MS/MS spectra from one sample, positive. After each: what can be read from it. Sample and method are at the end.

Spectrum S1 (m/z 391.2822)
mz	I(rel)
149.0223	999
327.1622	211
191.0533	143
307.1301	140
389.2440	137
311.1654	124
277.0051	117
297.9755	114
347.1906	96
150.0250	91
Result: Best ion formula, uncertain: C24H39O4+. This scan alone may not settle the call. Elutes at 139 s.
Assigned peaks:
- 149.0223 = C8H5O3+

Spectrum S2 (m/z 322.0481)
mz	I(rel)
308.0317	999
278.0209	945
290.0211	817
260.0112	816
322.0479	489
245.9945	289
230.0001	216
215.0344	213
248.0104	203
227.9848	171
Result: Neutral losses: CH4O to 290.0211. Ranked ion formulas (unconfirmed): C13H12N3O5S+ (score 0.45, explains 94%). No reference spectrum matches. Elutes at 144 s.

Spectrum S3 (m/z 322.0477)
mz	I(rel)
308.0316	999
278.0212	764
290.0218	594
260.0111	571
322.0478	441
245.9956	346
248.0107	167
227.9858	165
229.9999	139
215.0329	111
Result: Neutral losses: CH4O to 290.0218. Ranked ion formulas (unconfirmed): C13H12N3O5S+ (score 0.25, explains 94%). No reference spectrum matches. Elutes at 176 s.

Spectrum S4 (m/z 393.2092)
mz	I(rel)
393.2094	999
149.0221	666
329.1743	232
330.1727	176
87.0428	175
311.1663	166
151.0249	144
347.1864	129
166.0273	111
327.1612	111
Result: Fragments with one fitting formula: 87.0428 C4H7O2+. Formula: undetermined. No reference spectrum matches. Elutes at 183 s.

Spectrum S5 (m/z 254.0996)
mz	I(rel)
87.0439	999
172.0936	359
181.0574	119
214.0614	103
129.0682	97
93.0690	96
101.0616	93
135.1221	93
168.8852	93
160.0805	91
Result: Best ion formula, uncertain: C10H17NNaO5+. Elutes at 184 s.
Chance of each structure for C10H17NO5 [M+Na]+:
- 2-[acetyl(2-acetyloxyethyl)amino]ethyl acetate, CC(=O)OCCN(CCOC(C)=O)C(C)=O (0.38)
- other (0.62)
Assigned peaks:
- 87.0439 = C4H7O2+
- 101.0616 = C5H9O2+
- 172.0936 = C6H15NNaO3+

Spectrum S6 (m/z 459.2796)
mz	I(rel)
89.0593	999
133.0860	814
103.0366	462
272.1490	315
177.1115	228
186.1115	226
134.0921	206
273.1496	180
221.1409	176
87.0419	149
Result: Best ion formula, uncertain: C20H43O11+. This scan alone may not settle the call. Much of the strong signal is not assigned to this ion. Elutes at 192 s.

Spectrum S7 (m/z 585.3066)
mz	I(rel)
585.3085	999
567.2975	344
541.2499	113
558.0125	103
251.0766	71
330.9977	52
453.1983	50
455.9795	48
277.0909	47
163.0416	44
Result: Neutral losses: H2O to 567.2975. Ranked ion formulas (unconfirmed): C34H41N4O5+ (score 0.13, explains 63%). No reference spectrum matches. Elutes at 197 s.

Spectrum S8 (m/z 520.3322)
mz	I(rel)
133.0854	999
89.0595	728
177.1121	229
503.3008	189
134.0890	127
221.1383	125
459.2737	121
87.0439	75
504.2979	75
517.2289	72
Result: [M+NH4]+ of C22H46O12, probably undecaethylene glycol, OCCOCCOCCOCCOCCOCCOCCOCCOCCOCCOCCO. Likely class: Organooxygen compounds. This scan alone may not settle the call. Elutes at 198 s.
Chance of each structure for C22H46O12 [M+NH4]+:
- undecaethylene glycol, OCCOCCOCCOCCOCCOCCOCCOCCOCCOCCOCCO (0.78)
- CCOC(O)COCCOCCOCCOCCOCCOCCOCCOCCOCCO (0.04)
- other (0.18)
Assigned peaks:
- 87.0439 = C4H7O2+
- 89.0595 = C4H9O2+ (*CCOCCO)
- 133.0854 = C6H13O3+ (*CCOCCOCCO)
- 177.1121 = C8H17O4+ (*CCOCCOCCOCCO)
- 221.1383 = C10H21O5+ (*CCOCCOCCOCCOCCO)
- 503.3008 = C22H47O12+
- 504.2979 = C21H46NO12+

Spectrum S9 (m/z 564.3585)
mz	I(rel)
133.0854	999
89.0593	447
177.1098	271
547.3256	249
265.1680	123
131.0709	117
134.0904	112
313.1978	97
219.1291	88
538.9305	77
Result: [M+NH4]+ of C24H50O13, probably dodecaethylene glycol, OCCOCCOCCOCCOCCOCCOCCOCCOCCOCCOCCOCCO. Likely class: Organooxygen compounds. Elutes at 203 s.
Chance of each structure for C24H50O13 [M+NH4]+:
- dodecaethylene glycol, OCCOCCOCCOCCOCCOCCOCCOCCOCCOCCOCCOCCO (0.83)
- other (0.17)
Assigned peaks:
- 89.0593 = C4H9O2+ (*CCOCCO)
- 131.0709 = C6H11O3+
- 133.0854 = C6H13O3+ (*CCOCCOCCO)

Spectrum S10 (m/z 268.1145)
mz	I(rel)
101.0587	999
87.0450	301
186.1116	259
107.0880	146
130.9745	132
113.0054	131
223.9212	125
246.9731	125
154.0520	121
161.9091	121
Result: Fragments with one fitting formula: 87.0450 C4H7O2+. Formula: undetermined. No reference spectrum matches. Elutes at 206 s.

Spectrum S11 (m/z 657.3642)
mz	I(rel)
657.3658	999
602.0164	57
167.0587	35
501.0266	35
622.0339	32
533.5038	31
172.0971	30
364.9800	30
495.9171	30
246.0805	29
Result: Best ion formula, uncertain: C28H58NaO15+. Another ion of the same compound would help confirm this. Elutes at 211 s.

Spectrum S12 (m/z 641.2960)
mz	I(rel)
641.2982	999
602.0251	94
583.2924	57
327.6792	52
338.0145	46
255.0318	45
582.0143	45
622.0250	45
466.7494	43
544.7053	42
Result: Best ion formula, uncertain: C34H42N4NaO7+. Another ion of the same compound would help confirm this. Elutes at 212 s.

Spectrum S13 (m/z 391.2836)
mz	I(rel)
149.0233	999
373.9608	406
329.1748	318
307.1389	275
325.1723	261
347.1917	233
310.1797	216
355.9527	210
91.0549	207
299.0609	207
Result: Best ion formula, uncertain: C24H39O4+. Much of the strong signal is not assigned to this ion. Elutes at 238 s.

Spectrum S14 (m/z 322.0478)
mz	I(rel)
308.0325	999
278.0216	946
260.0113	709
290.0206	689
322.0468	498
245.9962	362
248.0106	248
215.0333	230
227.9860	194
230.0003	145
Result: Neutral losses: CH4O to 290.0206. Ranked ion formulas (unconfirmed): C13H12N3O5S+ (score 0.42, explains 94%). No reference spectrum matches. Elutes at 240 s.

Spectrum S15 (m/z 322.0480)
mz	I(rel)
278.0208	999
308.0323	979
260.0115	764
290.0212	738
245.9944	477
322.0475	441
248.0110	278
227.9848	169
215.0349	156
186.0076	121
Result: Neutral losses: CH4O to 290.0212. Ranked ion formulas (unconfirmed): C13H12N3O5S+ (score 0.52, explains 95%). If right, neutral C13H11N3O5S, [M+H]+. If C13H12N3O5S+: peaks explained: 308.0323 C12H10N3O5S+, 290.0212 C12H8N3O4S+, 278.0208 C11H8N3O4S+, 260.0115 C11H6N3O3S+, 248.0110 C10H6N3O3S+. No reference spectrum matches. Elutes at 272 s.

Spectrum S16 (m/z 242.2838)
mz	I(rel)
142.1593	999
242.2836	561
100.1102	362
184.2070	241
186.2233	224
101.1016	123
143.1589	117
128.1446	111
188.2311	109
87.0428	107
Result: Tentatively Tetrabutylammonium, CCCC[N+](CCCC)(CCCC)CCCC (C16H36N, [M]+). Likely class: Organonitrogen compounds. Elutes at 288 s.
Chance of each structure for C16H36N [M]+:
- Tetrabutylammonium, CCCC[N+](CCCC)(CCCC)CCCC (0.61)
- dibutyl-ethyl-hexylazanium, CCCCCC[N+](CC)(CCCC)CCCC (0.07)
- dibutyl-bis(2-methylpropyl)azanium, CCCC[N+](CCCC)(CC(C)C)CC(C)C (0.05)
- tributyl(2-methylpropyl)azanium, CCCC[N+](CCCC)(CCCC)CC(C)C (0.05)
- other (0.22)
Assigned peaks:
- 128.1446 = C8H18N+
- 142.1593 = C9H20N+
- 184.2070 = C12H26N+
- 186.2233 = C12H28N+
- 242.2836 = C16H36N+ precursor

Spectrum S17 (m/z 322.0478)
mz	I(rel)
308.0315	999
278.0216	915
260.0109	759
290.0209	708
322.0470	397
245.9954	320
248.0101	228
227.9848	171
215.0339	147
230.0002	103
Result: Neutral losses: CH4O to 290.0209. Ranked ion formulas (unconfirmed): C13H12N3O5S+ (score 0.34, explains 92%). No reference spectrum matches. Elutes at 304 s.

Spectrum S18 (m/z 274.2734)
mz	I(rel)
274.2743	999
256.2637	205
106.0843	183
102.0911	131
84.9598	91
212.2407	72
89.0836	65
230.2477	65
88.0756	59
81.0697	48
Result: Best ion formula, uncertain: C16H36NO2+. Elutes at 315 s.

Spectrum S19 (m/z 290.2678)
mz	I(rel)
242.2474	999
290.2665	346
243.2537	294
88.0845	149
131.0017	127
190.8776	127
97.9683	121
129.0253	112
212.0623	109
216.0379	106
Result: Best ion formula, uncertain: C16H36NO3+. This scan alone may not settle the call. Elutes at 319 s.

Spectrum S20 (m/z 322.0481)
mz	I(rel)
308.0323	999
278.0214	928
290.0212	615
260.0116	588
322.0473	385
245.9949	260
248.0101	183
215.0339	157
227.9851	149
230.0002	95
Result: Neutral losses: CH4O to 290.0212. Ranked ion formulas (unconfirmed): C13H12N3O5S+ (score 0.54, explains 97%). If right, neutral C13H11N3O5S, [M+H]+. If C13H12N3O5S+: peaks explained: 308.0323 C12H10N3O5S+, 290.0212 C12H8N3O4S+, 278.0214 C11H8N3O4S+, 260.0116 C11H6N3O3S+, 248.0101 C10H6N3O3S+, 215.0339 C12H7O4+. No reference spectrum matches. Elutes at 336 s.

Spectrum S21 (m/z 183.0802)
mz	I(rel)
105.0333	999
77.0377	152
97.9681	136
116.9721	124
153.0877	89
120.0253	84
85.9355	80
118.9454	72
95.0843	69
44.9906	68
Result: Tentatively Benzophenone, O=C(c1ccccc1)c1ccccc1 (C13H10O, [M+H]+). Elutes at 347 s.
Chance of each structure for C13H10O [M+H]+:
- Benzophenone, O=C(c1ccccc1)c1ccccc1 (0.57)
- Carlina oxide, C(#Cc1ccco1)Cc1ccccc1 (0.04)
- other (0.39)
Assigned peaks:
- 77.0377 = C6H5+
- 105.0333 = C7H5O+

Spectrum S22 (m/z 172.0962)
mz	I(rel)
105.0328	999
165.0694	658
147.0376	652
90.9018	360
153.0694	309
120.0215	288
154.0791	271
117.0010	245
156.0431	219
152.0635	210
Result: Best ion formula, uncertain: C8H14NO3+. This scan alone may not settle the call. Much of the strong signal is not assigned to this ion. Elutes at 350 s.

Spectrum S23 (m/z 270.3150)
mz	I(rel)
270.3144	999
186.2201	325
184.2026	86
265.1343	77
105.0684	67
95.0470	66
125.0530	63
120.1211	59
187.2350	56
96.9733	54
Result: Best ion formula, uncertain: C18H40N+. Elutes at 362 s.

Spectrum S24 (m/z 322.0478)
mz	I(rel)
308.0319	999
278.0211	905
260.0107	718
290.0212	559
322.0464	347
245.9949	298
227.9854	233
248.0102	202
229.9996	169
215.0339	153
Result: Neutral losses: CH4O to 290.0212. Ranked ion formulas (unconfirmed): C13H12N3O5S+ (score 0.40, explains 91%). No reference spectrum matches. Elutes at 368 s.

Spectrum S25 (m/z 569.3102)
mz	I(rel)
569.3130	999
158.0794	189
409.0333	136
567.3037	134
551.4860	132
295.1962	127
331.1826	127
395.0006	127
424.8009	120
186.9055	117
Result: Best ion formula, uncertain: C26H50O11P+. This scan alone may not settle the call. Much of the strong signal is not assigned to this ion. Elutes at 387 s.

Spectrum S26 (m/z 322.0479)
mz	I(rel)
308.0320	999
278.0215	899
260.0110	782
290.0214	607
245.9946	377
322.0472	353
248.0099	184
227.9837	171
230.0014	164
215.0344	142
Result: Neutral losses: CH4O to 290.0214. Ranked ion formulas (unconfirmed): C13H12N3O5S+ (score 0.41, explains 92%). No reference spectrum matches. Elutes at 402 s.

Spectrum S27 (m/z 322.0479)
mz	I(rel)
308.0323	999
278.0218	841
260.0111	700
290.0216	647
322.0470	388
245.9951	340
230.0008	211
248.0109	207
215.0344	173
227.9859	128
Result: Neutral losses: CH4O to 290.0216. Ranked ion formulas (unconfirmed): C13H12N3O5S+ (score 0.51, explains 98%). If right, neutral C13H11N3O5S, [M+H]+. If C13H12N3O5S+: fragments: 308.0323 C12H10N3O5S+, 290.0216 C12H8N3O4S+, 278.0218 C11H8N3O4S+, 260.0111 C11H6N3O3S+, 248.0109 C10H6N3O3S+, 215.0344 C12H7O4+. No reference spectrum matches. Elutes at 432 s.

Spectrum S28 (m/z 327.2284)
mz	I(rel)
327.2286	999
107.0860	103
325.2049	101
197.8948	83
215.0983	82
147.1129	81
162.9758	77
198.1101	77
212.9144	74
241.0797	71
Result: Best ion formula, uncertain: C22H31O2+. This scan alone may not settle the call. Elutes at 436 s.

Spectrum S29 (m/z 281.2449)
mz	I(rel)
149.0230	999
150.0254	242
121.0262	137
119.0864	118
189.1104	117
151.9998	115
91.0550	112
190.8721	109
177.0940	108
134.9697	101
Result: Best ion formula, uncertain: C18H33O2+. This scan alone may not settle the call. Much of the strong signal is not assigned to this ion. Elutes at 452 s.

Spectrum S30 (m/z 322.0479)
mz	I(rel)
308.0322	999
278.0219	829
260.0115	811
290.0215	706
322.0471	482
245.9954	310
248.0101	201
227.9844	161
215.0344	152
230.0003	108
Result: Neutral losses: CH4O to 290.0215. Ranked ion formulas (unconfirmed): C13H12N3O5S+ (score 0.47, explains 91%). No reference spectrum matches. Elutes at 464 s.

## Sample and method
Source given for the study: environmental samples
Instrument: maXis
Preparation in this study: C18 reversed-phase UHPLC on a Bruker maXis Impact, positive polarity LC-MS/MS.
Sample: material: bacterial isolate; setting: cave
Title: Cave Bacteria Metabolic Profiling
